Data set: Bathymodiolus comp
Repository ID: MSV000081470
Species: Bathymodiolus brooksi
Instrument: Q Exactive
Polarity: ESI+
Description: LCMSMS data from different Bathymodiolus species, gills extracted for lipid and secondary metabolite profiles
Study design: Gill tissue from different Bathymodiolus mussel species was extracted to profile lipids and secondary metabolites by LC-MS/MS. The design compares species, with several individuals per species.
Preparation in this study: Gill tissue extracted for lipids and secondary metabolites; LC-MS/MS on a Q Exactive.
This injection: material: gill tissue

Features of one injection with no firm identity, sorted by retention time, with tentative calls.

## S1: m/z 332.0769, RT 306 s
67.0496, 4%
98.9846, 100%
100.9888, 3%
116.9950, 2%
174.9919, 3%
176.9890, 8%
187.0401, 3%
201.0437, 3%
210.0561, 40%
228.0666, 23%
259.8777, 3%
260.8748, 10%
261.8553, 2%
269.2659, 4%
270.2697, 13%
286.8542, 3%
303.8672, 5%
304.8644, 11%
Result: Formula candidates: C11H19NNaO7S+ (56% of fragment height). Top candidate: [M+Na]+ of C11H19NO7S. Under C11H19NNaO7S+: peaks explained: 228.0666 C8H15NNaO3S+, 210.0561 C8H13NNaO2S+.

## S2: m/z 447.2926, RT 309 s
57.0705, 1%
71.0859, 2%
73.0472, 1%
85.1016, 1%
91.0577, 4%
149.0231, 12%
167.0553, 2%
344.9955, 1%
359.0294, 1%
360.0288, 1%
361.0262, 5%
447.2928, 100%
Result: Ion formula C21H44NaO8+; adduct and structure open. This ion alone may not settle the call.

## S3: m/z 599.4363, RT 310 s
57.0341, 6% "C3H5O+"
59.0499, 100% "C3H7O+"
88.9715, 4%
101.0602, 27% "C5H9O2+"
115.0752, 5% "C6H11O2+"
117.0912, 21% "C6H13O2+"
199.0289, 3%
246.7264, 4%
273.2967, 4%
513.7291, 4%
Result: Tentatively CC(O)COC(C)COC(C)COC(C)COC(C)COCC(C)OCC(C)OCC(C)OCC(C)OCC(C)O or a related isomer (C30H62O11, [M+H]+). Class: Organooxygen compounds. Estimated probability 0.52.
Structure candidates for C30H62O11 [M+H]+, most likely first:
  PPG (10), CC(O)COC(C)COC(C)COC(C)COC(C)COC(C)COC(C)COC(C)COC(C)COC(C)CO: 0.30
  CC(O)COC(C)COC(C)COC(C)COC(C)COCC(C)OCC(C)OCC(C)OCC(C)OCC(C)O: 0.13
  not listed: 0.57

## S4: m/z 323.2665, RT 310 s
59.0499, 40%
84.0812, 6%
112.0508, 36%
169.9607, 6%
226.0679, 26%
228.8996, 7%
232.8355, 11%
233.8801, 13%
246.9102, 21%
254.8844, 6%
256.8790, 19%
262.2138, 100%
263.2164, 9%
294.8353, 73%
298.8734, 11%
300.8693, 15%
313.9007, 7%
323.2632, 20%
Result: Ion formula probably C17H36N2NaO2+.

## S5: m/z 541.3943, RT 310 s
57.0341, 8% "C3H5O+"
59.0499, 100% "C3H7O+"
60.0532, 2%
99.0447, 3%
101.0600, 20% "C5H9O2+"
117.0912, 18% "C6H13O2+"
118.9878, 2%
181.2041, 2%
307.9141, 2%
493.6947, 2%
Result: Likely PPG (9), CC(O)COC(C)COC(C)COC(C)COC(C)COC(C)COC(C)COC(C)COC(C)CO (C27H56O10, [M+H]+). Class: Organooxygen compounds. Estimated probability 0.71.
Structure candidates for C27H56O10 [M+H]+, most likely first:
  PPG (9), CC(O)COC(C)COC(C)COC(C)COC(C)COC(C)COC(C)COC(C)COC(C)CO: 0.71
  not listed: 0.29

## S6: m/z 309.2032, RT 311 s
57.0342, 7% "C3H5O+"
59.0499, 100% "C3H7O+"
60.0532, 2%
76.0221, 2%
101.0602, 2%
117.0912, 17% "C6H13O2+"
263.0461, 3%
280.8505, 2%
294.8360, 5%
309.2029, 14% "C16H30NaO4+ precursor"
Result: Ion formula probably C16H30NaO4+. The call may need more than this one scan. Estimated probability 0.61.
Structure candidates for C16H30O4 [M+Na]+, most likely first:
  2,2,4-Trimethyl-1,3-pentadienol diisobutyrate, CC(C)C(=O)OCC(C)(C)C(OC(=O)C(C)C)C(C)C: 0.37
  (3-butanoyloxy-2,2,4-trimethylpentyl) butanoate, CCCC(=O)OCC(C)(C)C(OC(=O)CCC)C(C)C: 0.03
  2,4,4-trimethylpentane-1,3-diyl bis(2-methylpropanoate), CC(C)C(=O)OCC(C)C(OC(=O)C(C)C)C(C)(C)C: 0.03
  not listed: 0.57

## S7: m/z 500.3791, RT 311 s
57.0342, 8% "C3H5O+"
59.0499, 100% "C3H7O+"
70.0657, 2%
100.8604, 2%
101.0961, 2%
115.0756, 4% "C6H11O2+"
117.0911, 34% "C6H13O2+"
120.9838, 2%
175.1326, 8% "C9H19O3+"
276.9512, 8%
431.5025, 2%
Result: Likely PPG (8), CC(O)COC(C)COC(C)COC(C)COC(C)COC(C)COC(C)COC(C)CO (C24H50O9, [M+NH4]+). Estimated probability 0.72.
Structure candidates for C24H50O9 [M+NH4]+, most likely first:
  PPG (8), CC(O)COC(C)COC(C)COC(C)COC(C)COC(C)COC(C)COC(C)CO: 0.72
  CC(O)COC(C)COC(C)COC(C)COCC(C)OCC(C)OCC(C)OCC(C)O: 0.06
  not listed: 0.22

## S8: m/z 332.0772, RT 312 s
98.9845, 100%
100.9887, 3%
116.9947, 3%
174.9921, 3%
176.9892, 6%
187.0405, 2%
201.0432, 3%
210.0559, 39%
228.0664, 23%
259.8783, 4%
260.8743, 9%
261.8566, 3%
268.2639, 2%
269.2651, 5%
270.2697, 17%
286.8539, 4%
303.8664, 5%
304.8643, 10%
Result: Formula candidates: C11H19NNaO7S+ (48% of fragment height).

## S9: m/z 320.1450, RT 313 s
67.0514, 20%
111.1171, 14% "C8H15+"
116.0708, 12% "C5H10NO2+"
128.0706, 100% "C6H10NO2+"
130.0500, 10% "C5H8NO3+"
173.0917, 29% "C7H13N2O3+"
174.0760, 12% "C7H12NO4+"
191.1024, 84% "C7H15N2O4+"
261.8765, 10%
262.8733, 24%
274.8273, 11%
291.8411, 13%
292.8383, 83%
292.8742, 12%
302.1354, 11% "C12H20N3O6+ (H2O lost)"
305.8655, 14%
306.8621, 25%
320.1450, 17% "C12H22N3O7+ precursor"
Result: Tentatively gamma-glutamyl-meso-diaminopimelic acid, NC(CCCC(NC(=O)CCC(N)C(=O)O)C(=O)O)C(=O)O or a related isomer (C12H21N3O7, [M+H]+). Class: Carboxylic acids and derivatives. Estimated probability 0.51.
Structure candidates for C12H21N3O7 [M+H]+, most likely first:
  gamma-glutamyl-meso-diaminopimelic acid, NC(CCCC(NC(=O)CCC(N)C(=O)O)C(=O)O)C(=O)O: 0.33
  not listed: 0.67

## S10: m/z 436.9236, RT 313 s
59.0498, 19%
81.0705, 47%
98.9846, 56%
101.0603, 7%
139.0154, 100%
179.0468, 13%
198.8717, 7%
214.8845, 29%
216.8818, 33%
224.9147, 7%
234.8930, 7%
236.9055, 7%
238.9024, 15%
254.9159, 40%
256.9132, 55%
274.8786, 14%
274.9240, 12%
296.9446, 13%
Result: Reads as inorganic or metal-containing ion. Estimated probability 0.80.

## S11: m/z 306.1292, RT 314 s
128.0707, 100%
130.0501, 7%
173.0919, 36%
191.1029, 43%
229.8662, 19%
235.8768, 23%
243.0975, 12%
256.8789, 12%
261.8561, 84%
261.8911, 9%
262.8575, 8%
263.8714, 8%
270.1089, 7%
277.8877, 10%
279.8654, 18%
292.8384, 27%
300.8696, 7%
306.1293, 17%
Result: Ion C11H20N3O7+, likely [M+H]+ of C11H19N3O7; structure open.

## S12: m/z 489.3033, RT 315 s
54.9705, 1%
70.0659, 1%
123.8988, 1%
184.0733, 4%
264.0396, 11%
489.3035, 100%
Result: Formula candidates: C23H46NaO9+ (65% of fragment height).

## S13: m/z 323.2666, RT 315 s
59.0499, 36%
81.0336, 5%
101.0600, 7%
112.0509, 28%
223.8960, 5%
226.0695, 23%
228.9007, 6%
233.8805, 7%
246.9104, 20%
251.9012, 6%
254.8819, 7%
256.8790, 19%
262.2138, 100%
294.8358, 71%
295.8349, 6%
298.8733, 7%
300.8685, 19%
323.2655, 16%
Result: Ion formula probably C17H36N2NaO2+.

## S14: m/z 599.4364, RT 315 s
51.0584, 3%
57.0343, 5% "C3H5O+"
59.0499, 100% "C3H7O+"
60.0564, 3%
71.9326, 2%
101.0600, 24% "C5H9O2+"
115.0760, 3%
117.0913, 16% "C6H13O2+"
166.9371, 2%
241.7979, 2%
265.8428, 2%
303.0473, 2%
408.8213, 3%
Result: Tentatively CC(O)COC(C)COC(C)COC(C)COC(C)COCC(C)OCC(C)OCC(C)OCC(C)OCC(C)O or a related isomer (C30H62O11, [M+H]+). Class: Organooxygen compounds. Estimated probability 0.52.
Structure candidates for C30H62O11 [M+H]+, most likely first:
  PPG (10), CC(O)COC(C)COC(C)COC(C)COC(C)COC(C)COC(C)COC(C)COC(C)COC(C)CO: 0.30
  CC(O)COC(C)COC(C)COC(C)COC(C)COCC(C)OCC(C)OCC(C)OCC(C)OCC(C)O: 0.13
  not listed: 0.57

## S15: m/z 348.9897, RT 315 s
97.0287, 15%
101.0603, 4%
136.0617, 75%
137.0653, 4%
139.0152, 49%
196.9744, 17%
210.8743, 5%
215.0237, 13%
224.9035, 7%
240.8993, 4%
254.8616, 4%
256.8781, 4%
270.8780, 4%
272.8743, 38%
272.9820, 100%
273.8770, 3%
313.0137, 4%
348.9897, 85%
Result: Tentatively Tris(1-chloro-2-propyl)phosphate, CC(CCl)OP(=O)(OC(C)CCl)OC(C)CCl (C9H18Cl3O4P, [M+Na]+).

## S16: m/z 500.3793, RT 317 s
57.0343, 11% "C3H5O+"
59.0499, 100% "C3H7O+"
70.0661, 2%
71.8918, 2%
99.0807, 2%
108.9443, 2%
115.0757, 3%
117.0913, 34% "C6H13O2+"
175.1333, 10% "C9H19O3+"
233.1743, 3%
262.2820, 2%
274.9533, 3%
276.9507, 8%
437.8750, 2%
Result: Likely PPG (8), CC(O)COC(C)COC(C)COC(C)COC(C)COC(C)COC(C)COC(C)CO (C24H50O9, [M+NH4]+). Class: Organooxygen compounds. Estimated probability 0.72.
Structure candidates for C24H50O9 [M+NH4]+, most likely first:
  PPG (8), CC(O)COC(C)COC(C)COC(C)COC(C)COC(C)COC(C)COC(C)CO: 0.72
  CC(O)COC(C)COC(C)COC(C)COCC(C)OCC(C)OCC(C)OCC(C)O: 0.06
  not listed: 0.22

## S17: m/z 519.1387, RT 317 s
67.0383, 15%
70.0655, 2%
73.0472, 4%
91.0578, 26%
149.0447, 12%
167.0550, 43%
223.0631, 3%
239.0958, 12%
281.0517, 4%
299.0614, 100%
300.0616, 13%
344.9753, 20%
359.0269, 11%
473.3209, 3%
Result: Reads as siloxane background ion. Estimated probability 0.95.

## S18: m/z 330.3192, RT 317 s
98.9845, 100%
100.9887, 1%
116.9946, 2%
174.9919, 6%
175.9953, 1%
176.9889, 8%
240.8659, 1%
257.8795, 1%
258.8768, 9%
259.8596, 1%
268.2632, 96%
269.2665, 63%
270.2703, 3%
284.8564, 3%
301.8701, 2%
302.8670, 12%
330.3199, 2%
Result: Ion formula probably C19H41N2O2+. What was isolated is the M+1 isotope of that ion.

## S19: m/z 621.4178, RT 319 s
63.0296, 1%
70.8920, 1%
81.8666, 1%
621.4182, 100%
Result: Ion formula C30H62NaO11+; adduct and structure open. This ion alone may not settle the call.

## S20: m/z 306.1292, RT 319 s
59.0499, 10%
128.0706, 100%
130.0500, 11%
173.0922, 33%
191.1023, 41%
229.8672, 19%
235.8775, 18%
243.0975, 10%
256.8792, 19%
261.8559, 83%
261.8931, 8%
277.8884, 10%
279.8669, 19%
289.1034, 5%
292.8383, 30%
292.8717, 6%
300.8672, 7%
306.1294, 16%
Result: Ion C11H20N3O7+, likely [M+H]+ of C11H19N3O7; structure open.

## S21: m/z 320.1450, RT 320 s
66.9097, 26%
111.1172, 11% "C8H15+"
116.0709, 7% "C5H10NO2+"
128.0707, 100% "C6H10NO2+"
130.0499, 16% "C5H8NO3+"
173.0926, 31% "C7H13N2O3+"
174.0762, 17% "C7H12NO4+"
191.1026, 84% "C7H15N2O4+"
230.8372, 14%
261.8769, 13%
262.8731, 30%
274.8639, 7%
291.8422, 17%
292.8379, 80%
292.8736, 11%
305.8667, 12%
306.8626, 22%
320.1456, 12% "C12H22N3O7+ precursor"
Result: Tentatively gamma-glutamyl-meso-diaminopimelic acid, NC(CCCC(NC(=O)CCC(N)C(=O)O)C(=O)O)C(=O)O or a related isomer (C12H21N3O7, [M+H]+). Class: Carboxylic acids and derivatives. Estimated probability 0.50.
Structure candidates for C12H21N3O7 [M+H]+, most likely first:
  gamma-glutamyl-meso-diaminopimelic acid, NC(CCCC(NC(=O)CCC(N)C(=O)O)C(=O)O)C(=O)O: 0.33
  not listed: 0.67

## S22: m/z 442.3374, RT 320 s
50.0050, 1%
57.0342, 7% "C3H5O+"
59.0500, 100% "C3H7O+"
70.0658, 2%
81.0704, 2%
85.0290, 2%
98.9846, 3%
114.0917, 2%
115.0754, 2%
117.0912, 40% "C6H13O2+"
139.0149, 3%
175.1328, 3%
208.7862, 1%
273.9870, 1%
281.1003, 7%
340.9629, 3%
343.1723, 2%
437.8692, 2%
Result: Likely PPG (7), CC(O)COC(C)COC(C)COC(C)COC(C)COC(C)COC(C)CO (C21H44O8, [M+NH4]+). Estimated probability 0.83.
Structure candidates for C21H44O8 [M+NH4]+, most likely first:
  PPG (7), CC(O)COC(C)COC(C)COC(C)COC(C)COC(C)COC(C)CO: 0.83
  CC(O)COCC(C)OCC(C)OCC(C)OCC(C)OCC(C)OCC(C)O: 0.03
  not listed: 0.14

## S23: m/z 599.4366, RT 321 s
57.0342, 4% "C3H5O+"
59.0499, 100% "C3H7O+"
95.9040, 2%
101.0598, 17% "C5H9O2+"
115.0753, 2%
117.0910, 24% "C6H13O2+"
132.0578, 2%
175.1332, 3%
217.8972, 2%
258.8045, 2%
297.9532, 2%
349.9273, 2%
Result: Tentatively CC(O)COC(C)COC(C)COC(C)COC(C)COCC(C)OCC(C)OCC(C)OCC(C)OCC(C)O or a related isomer (C30H62O11, [M+H]+). Class: Organooxygen compounds. Estimated probability 0.52.
Structure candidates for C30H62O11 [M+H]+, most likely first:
  PPG (10), CC(O)COC(C)COC(C)COC(C)COC(C)COC(C)COC(C)COC(C)COC(C)COC(C)CO: 0.30
  CC(O)COC(C)COC(C)COC(C)COC(C)COCC(C)OCC(C)OCC(C)OCC(C)OCC(C)O: 0.13
  not listed: 0.57

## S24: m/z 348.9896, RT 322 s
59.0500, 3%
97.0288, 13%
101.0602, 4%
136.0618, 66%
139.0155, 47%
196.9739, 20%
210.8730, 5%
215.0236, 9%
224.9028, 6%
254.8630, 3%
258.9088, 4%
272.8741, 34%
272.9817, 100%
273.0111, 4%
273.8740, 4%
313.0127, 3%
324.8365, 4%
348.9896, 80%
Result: Tentatively Tris(1-chloro-2-propyl)phosphate, CC(CCl)OP(=O)(OC(C)CCl)OC(C)CCl (C9H18Cl3O4P, [M+Na]+).

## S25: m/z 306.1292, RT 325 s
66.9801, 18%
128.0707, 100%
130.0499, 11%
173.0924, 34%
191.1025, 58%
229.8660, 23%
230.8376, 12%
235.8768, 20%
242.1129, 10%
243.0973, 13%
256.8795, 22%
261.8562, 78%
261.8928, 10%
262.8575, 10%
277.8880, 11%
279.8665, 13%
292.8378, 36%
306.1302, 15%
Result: Ion C11H20N3O7+, likely [M+H]+ of C11H19N3O7; structure open.
